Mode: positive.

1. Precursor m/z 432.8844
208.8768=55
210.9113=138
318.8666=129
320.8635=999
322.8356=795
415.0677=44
Reads as inorganic or metal-containing ion. This scan alone may not settle the call. (p = 0.78). Observed at 139 s.

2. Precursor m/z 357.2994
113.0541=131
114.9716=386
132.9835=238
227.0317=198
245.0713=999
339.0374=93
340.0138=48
Ion formula C21H41O4+; adduct and structure open. This scan alone may not settle the call. Much of the strong signal is not assigned to this ion. Observed at 142 s.

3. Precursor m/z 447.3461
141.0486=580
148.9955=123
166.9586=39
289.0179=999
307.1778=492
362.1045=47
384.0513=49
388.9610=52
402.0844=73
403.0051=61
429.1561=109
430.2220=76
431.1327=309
Best ion formula, uncertain: C28H47O4+. This scan alone may not settle the call. Much of the strong signal is not assigned to this ion. Observed at 143 s.

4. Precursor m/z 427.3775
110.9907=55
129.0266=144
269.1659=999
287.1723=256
Best ion formula, uncertain: C26H51O4+. This scan alone may not settle the call. Much of the strong signal is not assigned to this ion. Observed at 147 s.

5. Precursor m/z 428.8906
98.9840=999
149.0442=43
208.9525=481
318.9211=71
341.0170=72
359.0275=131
Likely Tris(1,3-dichloro-2-propyl) phosphate, O=P(OC(CCl)CCl)(OC(CCl)CCl)OC(CCl)CCl or a close isomer (C9H15Cl6O4P, [M+H]+). (p = 0.77). Observed at 147 s.
Fragment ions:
m/z 208.9525 C3H8Cl2O4P+
Chance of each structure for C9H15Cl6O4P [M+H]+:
Tris(1,3-dichloro-2-propyl) phosphate, O=P(OC(CCl)CCl)(OC(CCl)CCl)OC(CCl)CCl (0.40)
other (0.60)

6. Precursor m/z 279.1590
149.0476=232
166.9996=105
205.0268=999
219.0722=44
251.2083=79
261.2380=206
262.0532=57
Best ion formula, uncertain: C16H23O4+. This scan alone may not settle the call. Much of the strong signal is not assigned to this ion. Observed at 154 s.

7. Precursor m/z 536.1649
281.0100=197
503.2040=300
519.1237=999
Reads as siloxane background ion. This scan alone may not settle the call. (p = 0.93). Observed at 155 s.

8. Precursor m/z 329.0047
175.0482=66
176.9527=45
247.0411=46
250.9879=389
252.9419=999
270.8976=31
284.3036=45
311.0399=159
Reads as inorganic or metal-containing ion. This scan alone may not settle the call. (p = 0.67). Observed at 158 s.

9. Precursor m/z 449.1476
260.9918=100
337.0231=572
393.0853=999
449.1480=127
Best ion formula, uncertain: C19H31O8P2+. This scan alone may not settle the call. (p = 0.71). Observed at 168 s.
Fragment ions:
m/z 260.9918 C5H11O8P2+ loss of C14H20
m/z 337.0231 C11H15O8P2+ loss of C8H16
m/z 393.0853 C15H23O8P2+ loss of C4H8
m/z 449.1480 precursor
Chance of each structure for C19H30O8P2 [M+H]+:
CC(C)(C)c1ccc(OP2(=O)OCC3(COP(=O)(O)OC3)CO2)c(C(C)(C)C)c1 (0.32)
other (0.68)

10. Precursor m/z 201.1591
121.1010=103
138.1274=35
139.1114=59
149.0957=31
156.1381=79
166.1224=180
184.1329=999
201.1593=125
[M+H]+ of C10H20N2O2; a weak lead is decanediamide, NC(=O)CCCCCCCCC(N)=O or something close to it. (p = 0.50). Observed at 172 s.
Fragment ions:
m/z 121.1010 C9H13+ loss of CH8N2O2
m/z 139.1114 C9H15O+ loss of CH6N2O
m/z 156.1381 C9H18NO+ loss of CH3NO
m/z 166.1224 C10H16NO+ loss of H2O + NH3
m/z 184.1329 C10H18NO2+ loss of NH3
m/z 201.1593 precursor
Chance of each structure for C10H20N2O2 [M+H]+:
decanediamide, NC(=O)CCCCCCCCC(N)=O (0.38)
2-methylnonanediamide, CC(CCCCCCC(N)=O)C(N)=O (0.03)
other (0.59)

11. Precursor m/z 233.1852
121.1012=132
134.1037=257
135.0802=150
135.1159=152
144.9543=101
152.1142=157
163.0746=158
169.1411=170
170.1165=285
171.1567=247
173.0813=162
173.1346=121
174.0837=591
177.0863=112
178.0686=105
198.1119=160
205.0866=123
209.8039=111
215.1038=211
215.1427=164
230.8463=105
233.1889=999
No formula scored well. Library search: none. Observed at 173 s.

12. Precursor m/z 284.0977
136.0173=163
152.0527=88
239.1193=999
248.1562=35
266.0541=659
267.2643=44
Ion formula C10H14N5O5+; adduct and structure open. This scan alone may not settle the call. Much of the strong signal is not assigned to this ion. Observed at 196 s.

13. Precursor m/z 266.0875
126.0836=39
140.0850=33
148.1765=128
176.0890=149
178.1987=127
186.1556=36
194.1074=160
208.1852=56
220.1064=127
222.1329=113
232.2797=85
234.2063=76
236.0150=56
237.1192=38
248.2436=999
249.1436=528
Ion formula C10H12N5O4+; adduct and structure open. This scan alone may not settle the call. Much of the strong signal is not assigned to this ion. Observed at 199 s.

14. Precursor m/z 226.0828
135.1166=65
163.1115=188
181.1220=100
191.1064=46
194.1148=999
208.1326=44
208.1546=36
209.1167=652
No formula scored well. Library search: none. Observed at 199 s.

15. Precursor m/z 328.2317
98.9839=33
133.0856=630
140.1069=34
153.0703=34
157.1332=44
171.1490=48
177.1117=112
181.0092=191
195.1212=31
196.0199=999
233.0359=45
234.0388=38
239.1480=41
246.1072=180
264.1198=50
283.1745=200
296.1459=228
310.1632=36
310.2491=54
Mass differences fit C2H7N to 283.1745. No formula scored well. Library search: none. Observed at 200 s.

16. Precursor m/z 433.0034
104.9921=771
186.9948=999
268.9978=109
Reads as salt cluster ion (C10H15O10Na6+). (p = 0.87). Observed at 203 s.

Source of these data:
Species: Mus musculus
Acquired on: LTQ Orbitrap Velos
Sample: treatment: wild-type West Nile virus; material: brain cortex; extract: MPLEx chloroform/methanol, lipid phase; time: 6 days; strain: C57BL/6J; method: LC-MS/MS lipidomics, positive mode, C18 150 mm
Data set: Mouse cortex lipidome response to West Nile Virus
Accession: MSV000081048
